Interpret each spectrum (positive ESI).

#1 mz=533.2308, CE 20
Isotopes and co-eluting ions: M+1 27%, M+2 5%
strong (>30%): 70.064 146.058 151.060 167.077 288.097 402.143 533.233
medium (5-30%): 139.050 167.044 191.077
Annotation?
Low-mass fragments fit 70.064 C4H8N+. Ranked ion formulas (unconfirmed): C23H37N2O12+ (score 0.12, explains 92%). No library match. It comes off at 5.2 min.

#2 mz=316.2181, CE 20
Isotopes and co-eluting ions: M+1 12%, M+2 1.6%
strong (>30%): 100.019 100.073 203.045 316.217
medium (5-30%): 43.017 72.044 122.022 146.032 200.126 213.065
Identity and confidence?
Low-mass fragments fit 72.044 C3H6NO+, 43.017 C2H3O+. Formula: undetermined. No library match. It comes off at 5.2 min.

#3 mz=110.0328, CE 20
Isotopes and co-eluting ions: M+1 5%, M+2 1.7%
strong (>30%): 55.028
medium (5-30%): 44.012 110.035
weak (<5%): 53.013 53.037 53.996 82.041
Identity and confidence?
Ion C4H4N3O+, likely [M+H]+ of C4H3N3O; structure open. A better scan would help confirm this. (p = 0.92). It comes off at 5.2 min.
Candidates for C4H3N3O [M+H]+, with the chance of each: N=C1N=CC=NC1=O (in silico), p=7%; N=C1C=NC=NC1=O (in silico), p=3%; 4-hydroxy-1H-imidazole-5-carbonitrile, N#Cc1[nH]cnc1O, p=3%; Imidazooxazole, C1=NC2=NCOC2=N1, p=3%; not listed, p=84%
Assigned peaks: 44.012 CH2NO+ (loss of C3H2N2); 55.028 C2H3N2+ (loss of C2HNO); 110.035 precursor

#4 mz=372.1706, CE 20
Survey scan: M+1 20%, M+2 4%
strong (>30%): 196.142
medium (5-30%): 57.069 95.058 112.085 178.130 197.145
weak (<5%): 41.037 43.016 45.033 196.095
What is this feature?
Losses from the precursor: C6H8O6 to 196.142. Low-mass fragments fit 57.069 C4H9+. Formula: undetermined. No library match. It comes off at 5.2 min.

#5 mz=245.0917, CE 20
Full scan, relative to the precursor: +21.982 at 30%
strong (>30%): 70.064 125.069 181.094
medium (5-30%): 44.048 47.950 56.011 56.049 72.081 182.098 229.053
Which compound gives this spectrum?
Best ion formula, uncertain: C10H17N2O3S+. A better scan would help confirm this. (p = 0.78). It comes off at 5.2 min.
Candidates for C10H16N2O3S [M+H]+, with the chance of each: Cyclo(L-Pro-OMet), C[S+]([O-])CCC1NC(=O)C2CCCN2C1=O, p=21%; CS(=O)CCN1CC(=O)N2CCCC2C1=O, p=3%; not listed, p=76%
Assigned peaks: 44.048 C2H6N+; 56.011 C2H2NO+; 56.049 C3H6N+; 70.064 C4H8N+; 72.081 C4H10N+; 125.069 C6H9N2O+; 181.094 C9H13N2O2+ (loss of CH4OS)

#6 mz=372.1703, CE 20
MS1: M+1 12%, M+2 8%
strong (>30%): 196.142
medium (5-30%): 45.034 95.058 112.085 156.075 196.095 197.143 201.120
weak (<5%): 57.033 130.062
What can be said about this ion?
Losses from the precursor: C6H8O6 to 196.142. Low-mass fragments fit 45.034 C2H5O+. Formula: undetermined. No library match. It comes off at 5.2 min.

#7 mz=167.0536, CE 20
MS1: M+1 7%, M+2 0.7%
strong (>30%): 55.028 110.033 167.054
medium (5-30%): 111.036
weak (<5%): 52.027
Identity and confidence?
Tentatively 1-Methylxanthine, Cn1c(=O)[nH]c2nc[nH]c2c1=O (C6H6N4O2, [M+H]+). Likely class: Imidazopyrimidines. (p = 0.67). It comes off at 5.2 min.
Candidates for C6H6N4O2 [M+H]+, with the chance of each: 1-Methylxanthine, Cn1c(=O)[nH]c2nc[nH]c2c1=O, p=67%; not listed, p=33%
Assigned peaks: 55.028 C2H3N2+; 110.033 C4H4N3O+ (loss of C2H3NO); 167.054 precursor

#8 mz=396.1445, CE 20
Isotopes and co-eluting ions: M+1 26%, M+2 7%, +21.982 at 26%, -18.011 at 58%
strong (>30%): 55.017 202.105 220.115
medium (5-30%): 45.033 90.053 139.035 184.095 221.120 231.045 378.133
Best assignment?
Best ion formula, uncertain: C15H26NO11+. A better scan would help confirm this. (p = 0.76). It comes off at 5.2 min.
Assigned peaks: 45.033 C2H5O+; 55.017 C3H3O+; 90.053 C3H8NO2+; 184.095 C9H14NO3+; 202.105 C9H16NO4+; 220.115 C9H18NO5+

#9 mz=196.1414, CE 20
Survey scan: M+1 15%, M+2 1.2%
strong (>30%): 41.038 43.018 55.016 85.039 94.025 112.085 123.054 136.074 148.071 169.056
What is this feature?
Low-mass fragments fit 85.039 C3H5N2O+, 43.018 C2H3O+, 41.038 C3H5+. Formula: undetermined. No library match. It comes off at 5.2 min.

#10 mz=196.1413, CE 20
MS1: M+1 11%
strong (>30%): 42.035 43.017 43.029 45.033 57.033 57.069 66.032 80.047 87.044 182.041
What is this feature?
Low-mass fragments fit 57.069 C4H9+, 57.033 C3H5O+, 45.033 C2H5O+, 43.017 C2H3O+, 42.035 C2H4N+. Formula: undetermined. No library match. It comes off at 5.2 min.

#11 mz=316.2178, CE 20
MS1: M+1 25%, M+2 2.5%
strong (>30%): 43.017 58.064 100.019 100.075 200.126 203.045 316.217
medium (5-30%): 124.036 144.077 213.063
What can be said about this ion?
Low-mass fragments fit 58.064 C3H8N+, 43.017 C2H3O+. Formula: undetermined. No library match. It comes off at 5.2 min.

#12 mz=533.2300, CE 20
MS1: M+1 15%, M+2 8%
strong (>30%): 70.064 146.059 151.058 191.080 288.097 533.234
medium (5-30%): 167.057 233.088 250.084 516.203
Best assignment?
Losses from the precursor: NH3 to 516.203. Low-mass fragments fit 70.064 C4H8N+. Ranked ion formulas (unconfirmed): C22H38N4O9P+ (score 0.20, explains 95%). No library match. It comes off at 5.2 min.

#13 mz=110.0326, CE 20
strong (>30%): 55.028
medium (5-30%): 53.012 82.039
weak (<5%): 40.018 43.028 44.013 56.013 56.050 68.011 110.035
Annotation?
Low-mass fragments fit 55.028 C2H3N2+, 53.012 C2HN2+. Formula: undetermined. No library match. It comes off at 5.2 min.

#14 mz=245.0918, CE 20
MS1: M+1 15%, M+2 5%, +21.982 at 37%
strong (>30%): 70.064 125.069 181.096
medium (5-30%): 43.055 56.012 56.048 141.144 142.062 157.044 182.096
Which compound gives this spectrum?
[M+H]+ of C10H16N2O3S; a weak lead is Cyclo(L-Pro-OMet), C[S+]([O-])CCC1NC(=O)C2CCCN2C1=O or something close to it. Likely class: Carboxylic acids and derivatives. (p = 0.60). It comes off at 5.2 min.
Candidates for C10H16N2O3S [M+H]+, with the chance of each: Cyclo(L-Pro-OMet), C[S+]([O-])CCC1NC(=O)C2CCCN2C1=O, p=60%; not listed, p=40%
Assigned peaks: 43.055 C3H7+; 56.012 C2H2NO+; 56.048 C3H6N+; 70.064 C4H8N+; 125.069 C6H9N2O+; 157.044 C6H9N2OS+ (loss of C4H8O2); 181.096 C9H13N2O2+ (loss of CH4OS)

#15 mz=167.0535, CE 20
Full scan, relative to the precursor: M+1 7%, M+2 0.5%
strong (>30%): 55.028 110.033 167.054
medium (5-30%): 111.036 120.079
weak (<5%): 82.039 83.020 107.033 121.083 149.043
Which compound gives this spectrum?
Tentatively 1-Methylxanthine, Cn1c(=O)[nH]c2nc[nH]c2c1=O (C6H6N4O2, [M+H]+). Likely class: Imidazopyrimidines. (p = 0.67). It comes off at 5.2 min.
Candidates for C6H6N4O2 [M+H]+, with the chance of each: 1-Methylxanthine, Cn1c(=O)[nH]c2nc[nH]c2c1=O, p=67%; not listed, p=33%
Assigned peaks: 55.028 C2H3N2+; 82.039 C3H4N3+ (loss of C3H3NO2); 110.033 C4H4N3O+ (loss of C2H3NO); 149.043 C6H5N4O+ (loss of H2O); 167.054 precursor

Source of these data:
Organism: Homo sapiens
Acquired on: Bruker TIMS tof MS
Run details: material: urine; extract: untreated raw urine; sample source: Urine; chromatography: Reversed phase; Bruker Intensity Solo 1.8 C18-2 (2.1 × 100 mm 1.8 μm 90 Å); factor: Metabolite peak Area
Title: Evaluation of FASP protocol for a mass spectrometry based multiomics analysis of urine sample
